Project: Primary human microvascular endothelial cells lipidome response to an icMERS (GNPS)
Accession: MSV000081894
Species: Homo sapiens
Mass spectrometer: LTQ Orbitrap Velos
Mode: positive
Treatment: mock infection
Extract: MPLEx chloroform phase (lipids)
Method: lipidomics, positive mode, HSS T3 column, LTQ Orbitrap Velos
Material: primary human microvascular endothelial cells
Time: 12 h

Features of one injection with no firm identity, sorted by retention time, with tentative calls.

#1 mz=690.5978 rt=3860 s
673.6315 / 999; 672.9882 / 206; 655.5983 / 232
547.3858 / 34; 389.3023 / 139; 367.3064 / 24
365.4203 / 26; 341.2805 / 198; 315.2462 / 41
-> Likely inorganic or metal-containing ion. This scan alone may not settle the call. Confidence 0.78.

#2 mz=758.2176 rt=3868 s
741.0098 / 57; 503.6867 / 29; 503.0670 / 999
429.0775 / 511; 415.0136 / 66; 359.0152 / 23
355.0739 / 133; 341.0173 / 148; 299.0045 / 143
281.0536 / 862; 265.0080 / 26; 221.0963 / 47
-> Likely siloxane background ion. This scan alone may not settle the call. Confidence 0.93.

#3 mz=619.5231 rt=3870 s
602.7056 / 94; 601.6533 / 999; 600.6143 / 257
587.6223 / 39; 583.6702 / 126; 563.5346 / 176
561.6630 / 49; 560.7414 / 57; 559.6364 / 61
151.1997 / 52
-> Likely inorganic or metal-containing ion. Confidence 0.65.

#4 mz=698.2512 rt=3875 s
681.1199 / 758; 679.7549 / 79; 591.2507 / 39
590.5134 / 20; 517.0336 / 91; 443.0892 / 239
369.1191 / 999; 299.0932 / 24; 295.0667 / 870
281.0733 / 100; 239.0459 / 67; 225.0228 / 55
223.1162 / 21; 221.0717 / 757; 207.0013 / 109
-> Likely siloxane background ion. This scan alone may not settle the call. Confidence 0.93.

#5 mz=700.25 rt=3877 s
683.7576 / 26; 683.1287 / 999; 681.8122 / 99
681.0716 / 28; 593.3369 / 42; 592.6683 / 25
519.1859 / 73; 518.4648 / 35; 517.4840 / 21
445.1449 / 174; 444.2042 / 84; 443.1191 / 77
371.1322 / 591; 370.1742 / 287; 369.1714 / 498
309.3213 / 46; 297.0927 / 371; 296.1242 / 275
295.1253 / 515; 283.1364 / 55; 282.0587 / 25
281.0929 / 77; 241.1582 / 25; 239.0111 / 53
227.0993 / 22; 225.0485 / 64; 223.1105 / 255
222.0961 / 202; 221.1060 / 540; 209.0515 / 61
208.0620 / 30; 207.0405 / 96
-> Likely siloxane background ion. This scan alone may not settle the call. Confidence 0.93.

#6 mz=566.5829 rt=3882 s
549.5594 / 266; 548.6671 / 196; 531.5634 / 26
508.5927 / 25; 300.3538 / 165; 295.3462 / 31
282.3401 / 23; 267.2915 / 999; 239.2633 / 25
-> Formula: undetermined. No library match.

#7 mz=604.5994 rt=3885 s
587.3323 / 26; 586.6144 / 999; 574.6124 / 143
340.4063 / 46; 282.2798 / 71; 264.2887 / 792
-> Likely inorganic or metal-containing ion. Confidence 0.80.

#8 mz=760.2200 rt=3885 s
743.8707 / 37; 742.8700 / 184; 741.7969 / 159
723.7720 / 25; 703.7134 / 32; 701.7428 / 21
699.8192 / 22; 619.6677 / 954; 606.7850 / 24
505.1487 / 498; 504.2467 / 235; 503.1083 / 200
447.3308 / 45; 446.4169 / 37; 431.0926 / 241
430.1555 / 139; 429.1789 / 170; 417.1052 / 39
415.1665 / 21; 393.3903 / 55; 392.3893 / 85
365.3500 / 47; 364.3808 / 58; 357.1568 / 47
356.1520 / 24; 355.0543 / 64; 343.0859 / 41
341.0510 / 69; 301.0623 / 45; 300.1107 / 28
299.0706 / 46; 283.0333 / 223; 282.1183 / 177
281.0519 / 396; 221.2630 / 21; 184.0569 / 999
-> Likely siloxane background ion. This scan alone may not settle the call. Confidence 0.84.

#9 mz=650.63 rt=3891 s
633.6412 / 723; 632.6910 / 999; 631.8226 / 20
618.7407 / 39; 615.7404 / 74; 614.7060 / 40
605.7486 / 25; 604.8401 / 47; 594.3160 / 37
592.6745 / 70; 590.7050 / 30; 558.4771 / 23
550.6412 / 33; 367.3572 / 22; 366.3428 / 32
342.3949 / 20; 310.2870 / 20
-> Likely inorganic or metal-containing ion. Confidence 0.65.

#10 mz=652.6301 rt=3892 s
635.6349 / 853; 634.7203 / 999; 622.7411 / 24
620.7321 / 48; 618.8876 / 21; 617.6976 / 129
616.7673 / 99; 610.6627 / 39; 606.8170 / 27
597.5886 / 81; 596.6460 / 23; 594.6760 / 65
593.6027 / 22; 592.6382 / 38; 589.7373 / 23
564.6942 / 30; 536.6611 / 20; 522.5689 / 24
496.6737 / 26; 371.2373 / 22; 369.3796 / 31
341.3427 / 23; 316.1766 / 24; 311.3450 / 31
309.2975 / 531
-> Likely inorganic or metal-containing ion. Confidence 0.65.

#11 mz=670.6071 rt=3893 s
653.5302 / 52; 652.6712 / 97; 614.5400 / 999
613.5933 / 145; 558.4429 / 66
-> Likely inorganic or metal-containing ion. Confidence 0.65.

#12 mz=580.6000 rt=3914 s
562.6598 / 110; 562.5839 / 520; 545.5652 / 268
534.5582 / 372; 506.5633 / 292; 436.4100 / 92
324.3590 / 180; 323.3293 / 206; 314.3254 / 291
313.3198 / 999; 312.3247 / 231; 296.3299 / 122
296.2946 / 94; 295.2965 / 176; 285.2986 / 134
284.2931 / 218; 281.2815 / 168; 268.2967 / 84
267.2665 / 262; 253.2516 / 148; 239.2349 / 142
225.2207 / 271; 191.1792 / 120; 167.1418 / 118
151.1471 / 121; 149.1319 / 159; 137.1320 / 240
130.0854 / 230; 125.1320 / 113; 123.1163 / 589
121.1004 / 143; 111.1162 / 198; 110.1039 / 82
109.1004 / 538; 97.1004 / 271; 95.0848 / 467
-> Low-mass fragments fit 151.1471 C11H19+, 149.1319 C11H17+, 137.1320 C10H17+, 125.1320 C9H17+, 123.1163 C9H15+, 121.1004 C9H13+, 111.1162 C8H15+, 109.1004 C8H13+, 97.1004 C7H13+, 95.0848 C7H11+. Formula: undetermined. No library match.

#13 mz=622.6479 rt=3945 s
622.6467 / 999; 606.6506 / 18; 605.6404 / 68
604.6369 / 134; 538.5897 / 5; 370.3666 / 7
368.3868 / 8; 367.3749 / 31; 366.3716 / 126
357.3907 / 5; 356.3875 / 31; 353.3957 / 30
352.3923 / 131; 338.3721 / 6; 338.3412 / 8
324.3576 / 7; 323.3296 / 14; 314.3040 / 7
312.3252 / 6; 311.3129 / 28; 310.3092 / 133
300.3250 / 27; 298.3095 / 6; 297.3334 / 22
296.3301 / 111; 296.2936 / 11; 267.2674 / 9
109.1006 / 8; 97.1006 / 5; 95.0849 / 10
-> Low-mass fragments fit 109.1006 C8H13+, 95.0849 C7H11+. Formula: undetermined. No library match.

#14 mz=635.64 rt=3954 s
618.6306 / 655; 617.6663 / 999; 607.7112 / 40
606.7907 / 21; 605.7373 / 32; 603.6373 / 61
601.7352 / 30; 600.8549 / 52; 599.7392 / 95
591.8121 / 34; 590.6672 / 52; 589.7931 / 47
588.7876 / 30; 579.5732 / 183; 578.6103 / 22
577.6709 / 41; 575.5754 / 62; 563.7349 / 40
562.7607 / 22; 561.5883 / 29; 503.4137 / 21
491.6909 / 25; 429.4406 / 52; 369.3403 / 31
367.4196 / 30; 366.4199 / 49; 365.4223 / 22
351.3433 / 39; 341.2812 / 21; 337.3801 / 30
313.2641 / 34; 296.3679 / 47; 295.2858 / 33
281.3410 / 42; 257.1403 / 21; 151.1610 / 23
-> Likely inorganic or metal-containing ion. Confidence 0.65.

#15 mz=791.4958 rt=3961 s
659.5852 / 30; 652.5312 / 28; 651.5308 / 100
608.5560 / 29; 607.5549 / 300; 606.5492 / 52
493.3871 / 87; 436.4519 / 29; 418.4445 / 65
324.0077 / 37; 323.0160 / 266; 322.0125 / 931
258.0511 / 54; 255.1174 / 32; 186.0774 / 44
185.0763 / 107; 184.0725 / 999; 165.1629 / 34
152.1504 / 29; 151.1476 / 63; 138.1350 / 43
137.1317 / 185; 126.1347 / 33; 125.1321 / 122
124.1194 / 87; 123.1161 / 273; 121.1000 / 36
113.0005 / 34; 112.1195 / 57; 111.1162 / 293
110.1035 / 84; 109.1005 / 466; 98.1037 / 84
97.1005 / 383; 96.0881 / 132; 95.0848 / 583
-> Low-mass fragments fit 151.1476 C11H19+, 137.1317 C10H17+, 125.1321 C9H17+, 123.1161 C9H15+, 111.1162 C8H15+, 109.1005 C8H13+, 97.1005 C7H13+, 95.0848 C7H11+. Formula: undetermined. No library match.

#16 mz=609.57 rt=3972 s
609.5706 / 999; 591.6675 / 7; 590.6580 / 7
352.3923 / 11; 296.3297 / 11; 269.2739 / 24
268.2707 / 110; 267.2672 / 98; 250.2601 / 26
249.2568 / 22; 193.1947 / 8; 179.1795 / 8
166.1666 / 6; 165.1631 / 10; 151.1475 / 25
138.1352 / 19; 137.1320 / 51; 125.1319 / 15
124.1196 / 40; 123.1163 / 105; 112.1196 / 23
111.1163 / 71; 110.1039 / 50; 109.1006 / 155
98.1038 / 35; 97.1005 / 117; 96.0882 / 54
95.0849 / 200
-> Ion formula probably C39H75O4+. The selected precursor is its M+2 isotope peak. Confidence 0.67.
